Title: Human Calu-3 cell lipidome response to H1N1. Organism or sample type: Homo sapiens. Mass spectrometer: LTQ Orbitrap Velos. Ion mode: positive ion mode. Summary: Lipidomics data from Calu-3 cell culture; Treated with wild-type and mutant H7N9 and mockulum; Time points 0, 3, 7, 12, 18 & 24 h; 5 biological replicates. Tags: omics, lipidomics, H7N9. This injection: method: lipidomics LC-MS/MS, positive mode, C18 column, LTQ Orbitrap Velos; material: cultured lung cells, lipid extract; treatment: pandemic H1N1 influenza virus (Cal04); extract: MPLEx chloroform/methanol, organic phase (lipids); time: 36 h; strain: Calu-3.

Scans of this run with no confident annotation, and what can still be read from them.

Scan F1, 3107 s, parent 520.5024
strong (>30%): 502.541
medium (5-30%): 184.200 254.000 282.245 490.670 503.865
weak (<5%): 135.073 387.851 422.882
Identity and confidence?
Reads as inorganic or metal-containing ion.

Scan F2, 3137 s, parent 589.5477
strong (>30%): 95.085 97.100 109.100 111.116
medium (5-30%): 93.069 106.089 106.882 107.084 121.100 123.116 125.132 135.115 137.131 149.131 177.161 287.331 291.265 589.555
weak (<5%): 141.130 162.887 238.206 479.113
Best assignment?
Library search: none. Formula: undetermined. By mass alone: 125.132 C9H17+, 95.085 C7H11+.

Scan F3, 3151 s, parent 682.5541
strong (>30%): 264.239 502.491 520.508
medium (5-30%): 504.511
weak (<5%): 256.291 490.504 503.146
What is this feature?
Reads as inorganic or metal-containing ion. This scan alone may not settle the call.

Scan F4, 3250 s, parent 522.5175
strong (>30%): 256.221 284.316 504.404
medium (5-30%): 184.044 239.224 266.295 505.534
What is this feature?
Ion formula probably C34H66NO2+. What was isolated is the M+2 isotope of that ion.

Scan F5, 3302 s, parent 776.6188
strong (>30%): 184.064 185.108 591.630 593.449 635.658 678.709 758.814
medium (5-30%): 186.046 390.385 464.352 [C24H51NO5P+] 566.568 [C40H72N+] 583.652 716.547 717.593
Which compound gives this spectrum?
Ion C43H87NO8P+, likely [M+H]+ of C43H86NO8P; structure open. Likely class: Glycerophospholipids. This scan alone may not settle the call.

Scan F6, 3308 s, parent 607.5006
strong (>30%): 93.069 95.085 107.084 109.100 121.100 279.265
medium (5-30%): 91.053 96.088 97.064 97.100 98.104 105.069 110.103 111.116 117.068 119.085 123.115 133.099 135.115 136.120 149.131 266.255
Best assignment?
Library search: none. Formula: undetermined. By mass alone: 105.069 C8H9+, 97.100 C7H13+, 95.085 C7H11+, 91.053 C7H7+.

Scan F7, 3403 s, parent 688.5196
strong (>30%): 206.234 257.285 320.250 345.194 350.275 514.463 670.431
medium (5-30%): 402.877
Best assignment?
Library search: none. Candidate ion formulas, none certain: C38H76NO5P2+ 0.24.

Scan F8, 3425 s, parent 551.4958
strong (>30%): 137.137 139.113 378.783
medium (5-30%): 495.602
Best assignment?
Ion formula probably C35H65O4+. What was isolated is the M+2 isotope of that ion.

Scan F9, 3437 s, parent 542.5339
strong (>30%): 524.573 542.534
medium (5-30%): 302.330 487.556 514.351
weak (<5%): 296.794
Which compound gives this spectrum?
Reads as inorganic or metal-containing ion.

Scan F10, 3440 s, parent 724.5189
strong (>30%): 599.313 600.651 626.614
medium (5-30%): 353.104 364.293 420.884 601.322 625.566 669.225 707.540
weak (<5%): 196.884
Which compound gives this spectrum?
Ion formula probably C41H73NO7P+. What was isolated is the M+2 isotope of that ion.

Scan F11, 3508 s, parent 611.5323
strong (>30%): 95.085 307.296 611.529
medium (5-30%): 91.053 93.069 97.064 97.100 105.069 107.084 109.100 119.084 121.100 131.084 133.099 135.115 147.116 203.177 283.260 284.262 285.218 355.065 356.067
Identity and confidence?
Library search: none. Formula: undetermined. By mass alone: 95.085 C7H11+.

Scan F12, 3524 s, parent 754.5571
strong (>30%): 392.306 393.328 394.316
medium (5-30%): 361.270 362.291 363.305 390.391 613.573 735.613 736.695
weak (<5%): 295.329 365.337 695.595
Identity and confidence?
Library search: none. Candidate ion formulas, none certain: C41H76N3O9+ 0.11.

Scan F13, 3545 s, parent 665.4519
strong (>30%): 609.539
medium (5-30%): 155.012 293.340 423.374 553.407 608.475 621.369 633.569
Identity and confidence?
Ion formula probably C42H64O4P+. What was isolated is the M+2 isotope of that ion.

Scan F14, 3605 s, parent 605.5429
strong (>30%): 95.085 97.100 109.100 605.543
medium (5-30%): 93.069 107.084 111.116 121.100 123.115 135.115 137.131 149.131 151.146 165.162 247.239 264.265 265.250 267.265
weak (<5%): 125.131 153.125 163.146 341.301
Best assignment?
Ion formula probably C39H71O4+. What was isolated is the M+2 isotope of that ion.

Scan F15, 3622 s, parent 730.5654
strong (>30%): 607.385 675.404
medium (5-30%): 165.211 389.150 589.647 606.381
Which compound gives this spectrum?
Ion formula probably C41H79NO7P+. What was isolated is the M+2 isotope of that ion.

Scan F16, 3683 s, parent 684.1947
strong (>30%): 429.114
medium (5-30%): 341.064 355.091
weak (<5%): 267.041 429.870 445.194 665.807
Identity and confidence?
Reads as siloxane background ion. This scan alone may not settle the call.

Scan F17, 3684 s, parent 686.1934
strong (>30%): 429.147 430.066 [C9H20NO18+] 431.089 [C10H23O18+]
medium (5-30%): 341.046 356.080 357.072
weak (<5%): 220.996 267.113 275.343 294.302 343.050 [C10H15O13+] 355.076 565.615 667.826
Which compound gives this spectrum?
Ion formula probably C29H36NO18+.

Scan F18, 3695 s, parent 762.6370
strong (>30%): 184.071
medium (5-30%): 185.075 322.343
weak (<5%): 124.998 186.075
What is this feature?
Ion formula C43H89NO7P+; adduct and structure open. This scan alone may not settle the call.

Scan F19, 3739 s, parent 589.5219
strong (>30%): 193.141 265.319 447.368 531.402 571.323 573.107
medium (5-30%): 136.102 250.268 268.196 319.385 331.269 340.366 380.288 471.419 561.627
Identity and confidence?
Ion formula probably C38H69O4+. This scan alone may not settle the call.

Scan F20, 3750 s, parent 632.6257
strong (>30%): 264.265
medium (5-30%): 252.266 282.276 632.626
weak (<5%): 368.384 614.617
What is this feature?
Ion formula probably C42H80NO2+. What was isolated is the M+2 isotope of that ion.

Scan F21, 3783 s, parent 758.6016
strong (>30%): 184.075 [C12H10NO+]
medium (5-30%): 292.259 367.654 401.849 430.345 [C24H49NO3P+] 477.437 494.360 [C25H53NO6P+] 506.441 612.778 617.548 [C40H73O4+] 634.681 656.865 699.609 717.872 725.999 727.615 740.511
weak (<5%): 180.223 213.124 [C8H22O4P+] 642.763 701.296 730.708
Which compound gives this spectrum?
Ion formula probably C43H85NO7P+. This scan alone may not settle the call.

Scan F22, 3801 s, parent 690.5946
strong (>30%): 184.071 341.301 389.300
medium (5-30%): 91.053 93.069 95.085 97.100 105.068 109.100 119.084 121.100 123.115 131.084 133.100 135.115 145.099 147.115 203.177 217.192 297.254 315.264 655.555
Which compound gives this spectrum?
Reads as inorganic or metal-containing ion. This scan alone may not settle the call.
